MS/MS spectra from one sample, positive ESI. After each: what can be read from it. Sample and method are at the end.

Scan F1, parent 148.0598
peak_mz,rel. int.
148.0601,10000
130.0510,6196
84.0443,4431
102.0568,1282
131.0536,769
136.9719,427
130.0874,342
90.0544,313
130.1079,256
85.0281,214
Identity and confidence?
Mass differences fit CH2O2 + H2O to 84.0443. Ion formula C5H10NO4+; adduct and structure open. This scan alone may not settle the call. RT 16 s.

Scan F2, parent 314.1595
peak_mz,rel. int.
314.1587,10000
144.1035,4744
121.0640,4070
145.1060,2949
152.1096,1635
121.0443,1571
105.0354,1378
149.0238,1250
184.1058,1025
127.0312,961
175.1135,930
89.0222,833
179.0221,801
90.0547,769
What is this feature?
Ion formula C15H24NO6+; adduct and structure open. This scan alone may not settle the call. RT 21 s.

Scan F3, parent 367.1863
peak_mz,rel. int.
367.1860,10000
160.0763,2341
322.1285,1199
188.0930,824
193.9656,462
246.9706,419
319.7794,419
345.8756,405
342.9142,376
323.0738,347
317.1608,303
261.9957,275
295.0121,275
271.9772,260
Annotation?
Mass differences fit C2H7N to 322.1285. Likely formula C18H26N2O6 ([M+H]+, ion C18H27N2O6+). This scan alone may not settle the call. (p = 0.93). RT 34 s.
Structure candidates for C18H26N2O6 [M+H]+, most likely first: CN(C)CCc1c[nH]c2ccc(OC3OC(CO)C(O)C(O)C3O)cc12 0.48 | CN(C)CCc1c[nH]c2cc(OC3OC(CO)C(O)C(O)C3O)ccc12 0.17 | something else 0.35

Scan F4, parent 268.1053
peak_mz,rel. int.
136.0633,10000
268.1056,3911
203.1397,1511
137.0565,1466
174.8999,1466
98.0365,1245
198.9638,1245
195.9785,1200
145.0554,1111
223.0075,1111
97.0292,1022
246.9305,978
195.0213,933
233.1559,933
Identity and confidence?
Mass differences fit C5H8O4 to 136.0633. Likely formula C10H13N5O4 ([M+H]+, ion C10H14N5O4+). This scan alone may not settle the call. (p = 0.84). RT 34 s.

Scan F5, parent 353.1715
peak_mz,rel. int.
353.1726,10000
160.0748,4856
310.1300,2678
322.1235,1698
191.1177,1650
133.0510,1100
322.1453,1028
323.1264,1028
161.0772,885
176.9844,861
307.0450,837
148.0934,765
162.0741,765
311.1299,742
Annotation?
Mass differences fit C6H10O5 to 191.1177. Tentatively CNCCc1c[nH]c2ccc(OC3OC(CO)C(O)C(O)C3O)cc12 or a related isomer (C17H24N2O6, [M+H]+). This scan alone may not settle the call. (p = 0.58). RT 37 s.
Structure candidates for C17H24N2O6 [M+H]+, most likely first: CNCCc1c[nH]c2ccc(OC3OC(CO)C(O)C(O)C3O)cc12 0.58 | CNCCc1c[nH]c2cc(OC3OC(CO)C(O)C(O)C3O)ccc12 (in silico) 0.03 | something else 0.39

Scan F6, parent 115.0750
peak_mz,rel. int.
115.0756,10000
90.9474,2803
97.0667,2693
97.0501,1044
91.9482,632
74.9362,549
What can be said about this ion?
Likely formula C6H10O2 ([M+H]+, ion C6H11O2+). RT 66 s.

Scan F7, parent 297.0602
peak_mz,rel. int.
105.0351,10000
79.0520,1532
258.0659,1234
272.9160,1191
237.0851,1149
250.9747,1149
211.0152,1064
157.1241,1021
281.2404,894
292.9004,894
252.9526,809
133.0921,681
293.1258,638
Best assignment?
Best ion formula, uncertain: C13H13O8+. This scan alone may not settle the call. Much of the strong signal is not assigned to this ion. RT 69 s.

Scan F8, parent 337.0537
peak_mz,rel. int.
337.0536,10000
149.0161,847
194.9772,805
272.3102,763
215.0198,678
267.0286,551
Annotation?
Ion formula C13H14NaO9+; adduct and structure open. Another ion of the same compound would help confirm this. RT 72 s.

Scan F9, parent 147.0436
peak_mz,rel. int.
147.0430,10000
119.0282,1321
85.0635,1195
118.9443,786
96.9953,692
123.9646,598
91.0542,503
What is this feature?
Ion formula C9H7O2+; adduct and structure open. This scan alone may not settle the call. RT 75 s.

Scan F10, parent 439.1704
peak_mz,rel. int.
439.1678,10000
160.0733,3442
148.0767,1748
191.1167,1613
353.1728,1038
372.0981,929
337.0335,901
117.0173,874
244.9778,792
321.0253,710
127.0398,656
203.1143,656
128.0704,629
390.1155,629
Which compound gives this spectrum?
Likely formula C20H26N2O9 ([M+H]+, ion C20H27N2O9+). This scan alone may not settle the call. (p = 0.93). RT 76 s.
Structure candidates for C20H26N2O9 [M+H]+, most likely first: CNCCc1c[nH]c2ccc(OC3OC(COC(=O)CC(=O)O)C(O)C(O)C3O)cc12 (in silico) 0.16 | something else 0.84

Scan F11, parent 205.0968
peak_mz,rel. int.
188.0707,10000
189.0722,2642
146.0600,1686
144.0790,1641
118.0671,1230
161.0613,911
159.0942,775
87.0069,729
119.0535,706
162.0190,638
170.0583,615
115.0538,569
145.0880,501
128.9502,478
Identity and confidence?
Mass differences fit NH3 to 188.0707. Likely Tryptophan, NC(Cc1c[nH]c2ccccc12)C(=O)O (C11H12N2O2, [M+H]+). This scan alone may not settle the call. (p = 0.72). RT 77 s.
Structure candidates for C11H12N2O2 [M+H]+, most likely first: Tryptophan, NC(Cc1c[nH]c2ccccc12)C(=O)O 0.72 | something else 0.28

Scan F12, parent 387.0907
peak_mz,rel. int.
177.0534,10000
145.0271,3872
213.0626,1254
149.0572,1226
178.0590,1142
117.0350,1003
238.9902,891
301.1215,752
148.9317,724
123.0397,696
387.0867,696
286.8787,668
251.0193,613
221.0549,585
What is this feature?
Likely formula C16H18O11 ([M+H]+, ion C16H19O11+). This scan alone may not settle the call. (p = 0.92). RT 80 s.
Structure candidates for C16H18O11 [M+H]+, most likely first: O-Feruloylgalactaric acid, COc1cc(C=CC(=O)OC(C(=O)O)C(O)C(O)C(O)C(=O)O)ccc1O 0.26 | something else 0.74

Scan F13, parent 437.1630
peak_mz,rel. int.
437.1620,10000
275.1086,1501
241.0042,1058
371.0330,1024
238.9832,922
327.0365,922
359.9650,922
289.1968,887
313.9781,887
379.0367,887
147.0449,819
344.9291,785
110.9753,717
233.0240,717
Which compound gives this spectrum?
Mass differences fit C6H10O5 to 275.1086. Ion formula C16H30NaO12+; adduct and structure open. Another ion of the same compound would help confirm this. RT 81 s.

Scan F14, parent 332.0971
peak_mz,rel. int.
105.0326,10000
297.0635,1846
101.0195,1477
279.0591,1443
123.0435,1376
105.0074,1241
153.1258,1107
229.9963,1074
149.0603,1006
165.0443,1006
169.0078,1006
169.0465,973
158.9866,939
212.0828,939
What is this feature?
Likely formula C13H14O9 ([M+NH4]+, ion C13H18NO9+). This scan alone may not settle the call. (p = 0.93). RT 82 s.
Structure candidates for C13H14O9 [M+NH4]+, most likely first: 2-benzoyloxy-3,4,5-trihydroxyhexanedioic acid, O=C(OC(C(=O)O)C(O)C(O)C(O)C(=O)O)c1ccccc1 0.45 | O=C(OC(C(O)C(=O)O)C(O)C(O)C(=O)O)c1ccccc1 (in silico) 0.04 | something else 0.51

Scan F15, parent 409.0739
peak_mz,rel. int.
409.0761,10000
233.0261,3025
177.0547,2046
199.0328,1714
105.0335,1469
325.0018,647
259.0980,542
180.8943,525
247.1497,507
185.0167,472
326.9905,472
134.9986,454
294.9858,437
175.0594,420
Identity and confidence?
Likely O-Feruloylgalactaric acid, COc1cc(C=CC(=O)OC(C(=O)O)C(O)C(O)C(O)C(=O)O)ccc1O (C16H18O11, [M+Na]+). Class: Organooxygen compounds. This scan alone may not settle the call. (p = 0.80). RT 86 s.
Structure candidates for C16H18O11 [M+Na]+, most likely first: O-Feruloylgalactaric acid, COc1cc(C=CC(=O)OC(C(=O)O)C(O)C(O)C(O)C(=O)O)ccc1O 0.80 | something else 0.20

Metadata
Sample origin: Citrus sinensis
MS platform: maXis 4G
Material: leaf
Extract: ethanol (100%)
Project: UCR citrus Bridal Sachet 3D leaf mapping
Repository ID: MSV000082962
